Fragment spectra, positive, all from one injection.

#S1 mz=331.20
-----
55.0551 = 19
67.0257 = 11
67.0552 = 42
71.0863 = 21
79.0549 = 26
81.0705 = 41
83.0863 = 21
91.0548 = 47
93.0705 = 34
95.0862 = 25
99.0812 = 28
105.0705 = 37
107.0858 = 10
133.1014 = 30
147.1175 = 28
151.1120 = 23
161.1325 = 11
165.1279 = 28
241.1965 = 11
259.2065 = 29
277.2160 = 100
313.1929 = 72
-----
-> Small ions: 133.1014 C10H13+, 105.0705 C8H9+, 93.0705 C7H9+, 91.0548 C7H7+, 81.0705 C6H9+. Possible markers: 91.0548 (benzyl or tropylium). Formula: undetermined. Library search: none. Eluted at 3.9 min.

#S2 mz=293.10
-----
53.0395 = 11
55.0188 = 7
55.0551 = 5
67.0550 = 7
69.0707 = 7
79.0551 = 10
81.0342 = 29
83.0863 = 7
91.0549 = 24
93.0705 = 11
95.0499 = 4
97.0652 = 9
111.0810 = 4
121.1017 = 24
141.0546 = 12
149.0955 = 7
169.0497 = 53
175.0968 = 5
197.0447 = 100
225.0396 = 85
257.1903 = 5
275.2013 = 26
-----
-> Small ions: 169.0497 C8H9O4+, 141.0546 C7H9O3+, 121.1017 C9H13+, 93.0705 C7H9+, 91.0549 C7H7+. Possible markers: 91.0549 (benzyl or tropylium). Formula: undetermined. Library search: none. Eluted at 3.5 min.

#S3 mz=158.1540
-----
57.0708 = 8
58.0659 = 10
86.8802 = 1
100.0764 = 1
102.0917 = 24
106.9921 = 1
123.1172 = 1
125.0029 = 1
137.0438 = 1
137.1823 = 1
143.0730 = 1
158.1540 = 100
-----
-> Small ions: 102.0917 C5H12NO+, 100.0764 C5H10NO+. Formula: undetermined. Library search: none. Eluted at 6.7 min.

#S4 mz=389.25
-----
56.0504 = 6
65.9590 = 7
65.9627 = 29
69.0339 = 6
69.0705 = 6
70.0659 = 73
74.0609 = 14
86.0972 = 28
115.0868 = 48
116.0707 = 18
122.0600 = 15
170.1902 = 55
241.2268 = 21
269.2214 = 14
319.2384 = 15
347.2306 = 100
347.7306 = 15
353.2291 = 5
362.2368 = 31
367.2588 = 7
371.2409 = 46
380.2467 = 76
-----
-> Small ions: 170.1902 C11H24N+, 122.0600 C7H8NO+, 116.0707 C5H10NO2+, 115.0868 C5H11N2O+, 69.0339 C4H5O+. Formula: undetermined. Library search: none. Eluted at 3.2 min.

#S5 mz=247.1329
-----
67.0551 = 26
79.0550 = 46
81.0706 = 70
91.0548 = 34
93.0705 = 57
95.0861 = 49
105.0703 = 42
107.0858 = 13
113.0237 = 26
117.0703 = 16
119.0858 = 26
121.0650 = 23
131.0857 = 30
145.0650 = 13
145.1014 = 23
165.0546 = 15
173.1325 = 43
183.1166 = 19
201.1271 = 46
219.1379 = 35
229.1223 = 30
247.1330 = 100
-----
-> Small ions: 173.1325 C13H17+, 105.0703 C8H9+, 95.0861 C7H11+, 93.0705 C7H9+, 91.0548 C7H7+. Possible markers: 91.0548 (benzyl or tropylium). Formula: undetermined. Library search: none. Eluted at 3.1 min.

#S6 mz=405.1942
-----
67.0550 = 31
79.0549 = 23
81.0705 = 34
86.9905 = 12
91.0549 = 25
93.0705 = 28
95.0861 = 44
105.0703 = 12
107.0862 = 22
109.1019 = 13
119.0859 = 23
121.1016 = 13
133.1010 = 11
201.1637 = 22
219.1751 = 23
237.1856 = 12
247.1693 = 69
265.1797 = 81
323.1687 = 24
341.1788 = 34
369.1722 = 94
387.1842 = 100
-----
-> Small ions: 119.0859 C9H11+, 107.0862 C8H11+, 95.0861 C7H11+, 93.0705 C7H9+, 81.0705 C6H9+. Formula: undetermined. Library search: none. Eluted at 3.7 min.

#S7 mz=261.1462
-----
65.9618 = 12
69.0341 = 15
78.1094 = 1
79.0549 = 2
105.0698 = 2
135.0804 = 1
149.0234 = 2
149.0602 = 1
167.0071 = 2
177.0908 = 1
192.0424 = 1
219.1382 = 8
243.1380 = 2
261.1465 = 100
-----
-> Small ions: 135.0804 C9H11O+, 105.0698 C8H9+. Formula: undetermined. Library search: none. Eluted at 3.6 min.

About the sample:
Organism or sample type: Penicillium expansum
Mass spectrometer: Q Exactive Plus
Preparation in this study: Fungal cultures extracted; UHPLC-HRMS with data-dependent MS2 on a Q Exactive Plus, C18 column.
Method: UHPLC-HRMS ddMS2 C18 Q Exactive Plus
Dataset: environmental fungi dataset 01
